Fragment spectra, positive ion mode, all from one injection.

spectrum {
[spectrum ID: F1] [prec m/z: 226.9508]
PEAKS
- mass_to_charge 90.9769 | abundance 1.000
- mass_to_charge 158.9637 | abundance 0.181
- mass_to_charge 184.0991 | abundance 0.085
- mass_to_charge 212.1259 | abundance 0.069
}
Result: Likely inorganic or metal-containing ion. Eluted at 0.9 min. Energy setting: 25.

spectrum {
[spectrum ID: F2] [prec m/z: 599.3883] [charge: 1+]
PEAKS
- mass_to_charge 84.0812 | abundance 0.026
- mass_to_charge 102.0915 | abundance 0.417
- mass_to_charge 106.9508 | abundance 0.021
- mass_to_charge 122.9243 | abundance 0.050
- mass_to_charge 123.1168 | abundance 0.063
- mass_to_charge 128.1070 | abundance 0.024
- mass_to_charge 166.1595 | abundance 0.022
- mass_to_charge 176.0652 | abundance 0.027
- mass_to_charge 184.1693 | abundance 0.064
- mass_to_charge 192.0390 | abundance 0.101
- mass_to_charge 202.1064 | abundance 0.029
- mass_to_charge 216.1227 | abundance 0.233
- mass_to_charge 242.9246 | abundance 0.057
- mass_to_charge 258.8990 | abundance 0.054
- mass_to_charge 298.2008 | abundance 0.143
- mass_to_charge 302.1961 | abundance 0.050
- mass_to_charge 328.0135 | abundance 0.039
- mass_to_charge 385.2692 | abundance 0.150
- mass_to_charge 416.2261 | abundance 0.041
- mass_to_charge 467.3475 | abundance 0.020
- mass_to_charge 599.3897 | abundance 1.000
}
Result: Fragments with one fitting formula: 166.1595 C11H20N+, 128.1070 C7H14NO+, 123.1168 C9H15+, 102.0915 C5H12NO+, 84.0812 C5H10N+. Eluted at 0.9 min. Energy setting: 25.

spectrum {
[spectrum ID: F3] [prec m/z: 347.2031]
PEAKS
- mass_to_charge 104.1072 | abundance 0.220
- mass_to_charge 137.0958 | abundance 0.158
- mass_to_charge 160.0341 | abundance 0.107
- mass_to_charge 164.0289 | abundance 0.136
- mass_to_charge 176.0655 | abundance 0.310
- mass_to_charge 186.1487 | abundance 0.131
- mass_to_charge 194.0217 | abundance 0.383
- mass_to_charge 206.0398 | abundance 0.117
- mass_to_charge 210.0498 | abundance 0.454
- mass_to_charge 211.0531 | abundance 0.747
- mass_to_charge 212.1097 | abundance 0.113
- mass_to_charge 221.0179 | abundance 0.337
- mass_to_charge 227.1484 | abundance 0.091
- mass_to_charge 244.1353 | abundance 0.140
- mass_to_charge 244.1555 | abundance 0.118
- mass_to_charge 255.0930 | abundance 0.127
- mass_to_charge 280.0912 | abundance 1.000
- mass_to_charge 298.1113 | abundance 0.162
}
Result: Fragments with one fitting formula: 137.0958 C9H13O+, 104.1072 C5H14NO+. Often a marker: 104.1072 (choline); isomers are possible. Eluted at 0.9 min. Energy setting: 25.

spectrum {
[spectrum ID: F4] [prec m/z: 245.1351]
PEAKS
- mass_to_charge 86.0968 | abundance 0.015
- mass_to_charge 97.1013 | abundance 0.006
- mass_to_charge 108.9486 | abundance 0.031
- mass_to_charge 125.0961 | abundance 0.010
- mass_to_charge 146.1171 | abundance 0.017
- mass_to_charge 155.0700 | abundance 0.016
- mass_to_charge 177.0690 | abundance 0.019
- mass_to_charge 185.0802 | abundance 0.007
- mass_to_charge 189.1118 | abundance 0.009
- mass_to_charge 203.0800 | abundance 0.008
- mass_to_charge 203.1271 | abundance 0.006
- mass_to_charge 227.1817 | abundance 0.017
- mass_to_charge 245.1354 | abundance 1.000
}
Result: Unassigned. Eluted at 0.9 min. Energy setting: 25.

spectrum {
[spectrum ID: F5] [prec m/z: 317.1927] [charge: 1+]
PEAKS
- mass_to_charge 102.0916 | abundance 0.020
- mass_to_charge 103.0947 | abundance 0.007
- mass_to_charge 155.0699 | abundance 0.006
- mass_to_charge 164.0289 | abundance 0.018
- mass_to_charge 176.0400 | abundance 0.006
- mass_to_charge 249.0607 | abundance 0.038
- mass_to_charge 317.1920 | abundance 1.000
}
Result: Fragments with one fitting formula: 102.0916 C5H12NO+. Eluted at 0.9 min. Energy setting: 25.

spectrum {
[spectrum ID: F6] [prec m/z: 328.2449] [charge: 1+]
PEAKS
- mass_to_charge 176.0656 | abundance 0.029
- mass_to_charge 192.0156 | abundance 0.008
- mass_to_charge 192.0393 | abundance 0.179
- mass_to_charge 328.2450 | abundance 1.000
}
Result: The ion is C16H35NNaO4+. This ion alone may not settle the call. Eluted at 0.9 min. Energy setting: 25.

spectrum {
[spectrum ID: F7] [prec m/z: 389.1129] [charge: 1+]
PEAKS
- mass_to_charge 155.0701 | abundance 0.305 | assignment C8H11O3+
- mass_to_charge 173.0805 | abundance 0.118 | assignment C8H13O4+
- mass_to_charge 180.0031 | abundance 0.072
- mass_to_charge 210.0503 | abundance 0.064
- mass_to_charge 217.1067 | abundance 0.078 | assignment C10H17O5+
- mass_to_charge 230.0783 | abundance 0.061 | assignment C11H13NNaO3+
- mass_to_charge 257.0888 | abundance 0.048 | assignment C12H14N2NaO3+
- mass_to_charge 311.1358 | abundance 1.000 | assignment C16H20N2NaO3+
- mass_to_charge 389.1133 | abundance 0.475 | assignment C17H22N2NaO5S+ (precursor)
}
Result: Tentatively COC(=O)C(NC(=O)Cc1ccccc1)C1NC(C(=O)O)C(C)(C)S1 (C17H22N2O5S, [M+Na]+). Class: Carboxylic acids and derivatives. Eluted at 0.9 min. Energy setting: 25.
Ranked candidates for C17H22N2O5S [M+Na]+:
0.67 COC(=O)C(NC(=O)Cc1ccccc1)C1NC(C(=O)O)C(C)(C)S1
0.33 something else

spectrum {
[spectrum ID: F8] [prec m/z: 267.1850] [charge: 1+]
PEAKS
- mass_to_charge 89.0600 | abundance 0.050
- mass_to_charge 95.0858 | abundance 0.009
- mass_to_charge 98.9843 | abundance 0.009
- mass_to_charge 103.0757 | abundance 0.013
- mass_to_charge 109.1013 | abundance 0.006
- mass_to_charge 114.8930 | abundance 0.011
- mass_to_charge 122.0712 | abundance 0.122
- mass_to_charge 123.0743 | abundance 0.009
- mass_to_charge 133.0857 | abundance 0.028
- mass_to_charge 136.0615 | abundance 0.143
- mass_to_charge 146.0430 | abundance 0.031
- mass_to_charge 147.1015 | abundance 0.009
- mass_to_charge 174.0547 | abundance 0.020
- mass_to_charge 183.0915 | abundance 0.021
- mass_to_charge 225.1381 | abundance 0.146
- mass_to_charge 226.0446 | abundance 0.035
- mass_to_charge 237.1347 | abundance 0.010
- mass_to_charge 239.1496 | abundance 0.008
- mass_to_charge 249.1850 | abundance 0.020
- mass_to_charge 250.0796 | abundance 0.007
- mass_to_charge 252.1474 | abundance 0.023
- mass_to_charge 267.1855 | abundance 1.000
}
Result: Mass differences fit C3H6 to 225.1381. Fragments with one fitting formula: 103.0757 C5H11O2+, 95.0858 C7H11+, 89.0600 C4H9O2+. Often a marker: 89.0600 (polyethylene glycol unit); isomers are possible. Eluted at 0.9 min. Energy setting: 25.

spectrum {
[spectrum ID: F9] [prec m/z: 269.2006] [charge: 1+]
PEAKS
- mass_to_charge 226.1458 | abundance 1.000 | assignment C15H18N2+•
- mass_to_charge 227.1534 | abundance 0.044 | assignment C15H19N2+
- mass_to_charge 251.2001 | abundance 0.066
- mass_to_charge 269.2002 | abundance 0.290 | assignment C18H25N2+ (precursor)
}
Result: Tentatively N-propan-2-yl-4-[4-(propan-2-ylamino)phenyl]aniline, CC(C)Nc1ccc(-c2ccc(NC(C)C)cc2)cc1 (C18H24N2, [M+H]+). Eluted at 0.9 min. Energy setting: 25.
Ranked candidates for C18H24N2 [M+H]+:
0.57 N-propan-2-yl-4-[4-(propan-2-ylamino)phenyl]aniline, CC(C)Nc1ccc(-c2ccc(NC(C)C)cc2)cc1
0.43 something else

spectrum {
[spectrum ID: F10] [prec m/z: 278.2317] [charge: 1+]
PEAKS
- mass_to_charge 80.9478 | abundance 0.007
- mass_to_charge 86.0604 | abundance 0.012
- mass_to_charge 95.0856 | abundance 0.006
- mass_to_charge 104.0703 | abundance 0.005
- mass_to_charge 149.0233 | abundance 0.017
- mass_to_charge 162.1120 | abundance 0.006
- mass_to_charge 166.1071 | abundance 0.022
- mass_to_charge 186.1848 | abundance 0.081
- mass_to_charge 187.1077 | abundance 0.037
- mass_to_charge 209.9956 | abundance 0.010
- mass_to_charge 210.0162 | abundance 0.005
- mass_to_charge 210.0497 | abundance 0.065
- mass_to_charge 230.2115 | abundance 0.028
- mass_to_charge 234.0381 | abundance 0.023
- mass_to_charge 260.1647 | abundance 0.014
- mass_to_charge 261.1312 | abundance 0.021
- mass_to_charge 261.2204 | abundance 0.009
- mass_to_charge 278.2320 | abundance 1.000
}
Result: Tentative composition C14H32NO4+. The call may need more than this one scan. Eluted at 0.9 min. Energy setting: 25.

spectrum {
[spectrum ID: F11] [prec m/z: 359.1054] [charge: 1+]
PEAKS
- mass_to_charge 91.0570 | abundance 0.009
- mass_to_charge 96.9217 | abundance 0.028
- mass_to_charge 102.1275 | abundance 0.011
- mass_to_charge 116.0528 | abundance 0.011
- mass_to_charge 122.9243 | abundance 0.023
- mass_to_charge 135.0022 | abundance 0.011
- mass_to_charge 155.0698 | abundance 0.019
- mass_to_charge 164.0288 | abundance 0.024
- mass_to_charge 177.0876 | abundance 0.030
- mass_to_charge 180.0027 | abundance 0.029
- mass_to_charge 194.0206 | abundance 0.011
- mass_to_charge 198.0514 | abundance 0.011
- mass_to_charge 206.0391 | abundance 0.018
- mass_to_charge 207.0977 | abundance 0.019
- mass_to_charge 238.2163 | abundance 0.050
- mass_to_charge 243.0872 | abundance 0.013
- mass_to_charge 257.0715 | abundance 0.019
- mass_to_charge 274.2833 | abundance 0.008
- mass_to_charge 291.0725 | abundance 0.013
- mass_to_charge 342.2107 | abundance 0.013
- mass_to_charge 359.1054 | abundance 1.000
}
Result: Fragments with one fitting formula: 155.0698 C8H11O3+, 102.1275 C6H16N+. Eluted at 0.9 min. Energy setting: 25.

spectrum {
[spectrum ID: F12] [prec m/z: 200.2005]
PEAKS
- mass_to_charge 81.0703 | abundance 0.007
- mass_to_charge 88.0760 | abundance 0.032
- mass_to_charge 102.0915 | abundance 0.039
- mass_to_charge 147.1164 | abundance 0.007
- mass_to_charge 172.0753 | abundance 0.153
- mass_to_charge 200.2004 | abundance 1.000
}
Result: Ion C12H26NO+, likely [M+H]+ of C12H25NO; structure open. Eluted at 0.9 min. Energy setting: 25.

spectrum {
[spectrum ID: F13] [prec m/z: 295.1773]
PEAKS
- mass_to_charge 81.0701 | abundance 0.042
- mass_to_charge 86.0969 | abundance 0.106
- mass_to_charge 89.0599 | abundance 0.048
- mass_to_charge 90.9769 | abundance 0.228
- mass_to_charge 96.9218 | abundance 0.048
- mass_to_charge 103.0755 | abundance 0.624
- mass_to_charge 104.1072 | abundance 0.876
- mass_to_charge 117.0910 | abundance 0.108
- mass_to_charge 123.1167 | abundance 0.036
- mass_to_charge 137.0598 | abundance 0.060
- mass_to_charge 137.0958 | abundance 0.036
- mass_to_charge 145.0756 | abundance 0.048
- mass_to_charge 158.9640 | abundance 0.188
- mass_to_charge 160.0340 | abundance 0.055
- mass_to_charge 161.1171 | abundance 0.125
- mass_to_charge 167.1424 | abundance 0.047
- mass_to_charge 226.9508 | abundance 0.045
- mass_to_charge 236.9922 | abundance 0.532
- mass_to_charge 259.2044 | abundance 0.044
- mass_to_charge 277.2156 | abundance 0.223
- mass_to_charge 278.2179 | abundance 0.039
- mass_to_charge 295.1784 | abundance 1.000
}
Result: Fragments with one fitting formula: 161.1171 C8H17O3+, 145.0756 C9H9N2+, 117.0910 C6H13O2+, 104.1072 C5H14NO+, 103.0755 C5H11O2+, 89.0599 C4H9O2+, 86.0969 C5H12N+. Often a marker: 104.1072 (choline); isomers are possible. Eluted at 0.9 min. Energy setting: 25.

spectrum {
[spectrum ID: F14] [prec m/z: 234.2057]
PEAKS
- mass_to_charge 98.9192 | abundance 0.021
- mass_to_charge 111.0442 | abundance 0.005
- mass_to_charge 114.1277 | abundance 0.058 | assignment C7H16N+
- mass_to_charge 118.0861 | abundance 0.005 | assignment C5H12NO2+
- mass_to_charge 122.0811 | abundance 0.035 | assignment C4H12NO3+
- mass_to_charge 155.0702 | abundance 0.008
- mass_to_charge 173.0806 | abundance 0.021
- mass_to_charge 186.1848 | abundance 0.115 | assignment C11H24NO+
- mass_to_charge 216.1980 | abundance 0.006
- mass_to_charge 217.1066 | abundance 0.081
- mass_to_charge 220.0419 | abundance 0.010
- mass_to_charge 234.2056 | abundance 1.000 | assignment C12H28NO3+ (precursor)
}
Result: Tentative composition C12H28NO3+. The call may need more than this one scan. Eluted at 0.9 min. Energy setting: 25.
Ranked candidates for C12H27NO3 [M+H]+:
0.33 N,N-bis(2-hydroxyethyl)octan-1-amine oxide, CCCCCCCC[N+]([O-])(CCO)CCO
0.67 something else

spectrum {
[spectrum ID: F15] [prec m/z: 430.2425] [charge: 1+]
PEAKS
- mass_to_charge 123.1167 | abundance 0.194 | assignment C9H15+
- mass_to_charge 159.0649 | abundance 0.053 | assignment C7H11O4+ (piece *CCOC(=O)CCC(=O)OC)
- mass_to_charge 176.0912 | abundance 0.050 | assignment C7H14NO4+
- mass_to_charge 181.0643 | abundance 0.082 | assignment C13H9O+
- mass_to_charge 216.1225 | abundance 1.000 | assignment C10H18NO4+
- mass_to_charge 242.1379 | abundance 0.041 | assignment C12H20NO4+
- mass_to_charge 273.0898 | abundance 0.072
- mass_to_charge 274.0981 | abundance 0.352
- mass_to_charge 430.2426 | abundance 0.582 | assignment C21H36NO8+ (precursor)
}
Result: Likely COC(=O)CCC(=O)OCCN1C(C)(C)CC(OC(=O)CCC(=O)OC)CC1(C)C (C21H35NO8, [M+H]+). Eluted at 0.9 min. Energy setting: 25.
Ranked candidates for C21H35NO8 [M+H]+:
0.74 COC(=O)CCC(=O)OCCN1C(C)(C)CC(OC(=O)CCC(=O)OC)CC1(C)C
0.26 something else

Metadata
Species: Homo sapiens
Instrument: ABI Sciex 6600 TripleTOF
Study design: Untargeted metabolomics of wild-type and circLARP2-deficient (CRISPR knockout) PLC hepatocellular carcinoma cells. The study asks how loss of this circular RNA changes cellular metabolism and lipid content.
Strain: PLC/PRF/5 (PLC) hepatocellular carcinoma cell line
Genotype: wild type
Material: Cultured cells
Sample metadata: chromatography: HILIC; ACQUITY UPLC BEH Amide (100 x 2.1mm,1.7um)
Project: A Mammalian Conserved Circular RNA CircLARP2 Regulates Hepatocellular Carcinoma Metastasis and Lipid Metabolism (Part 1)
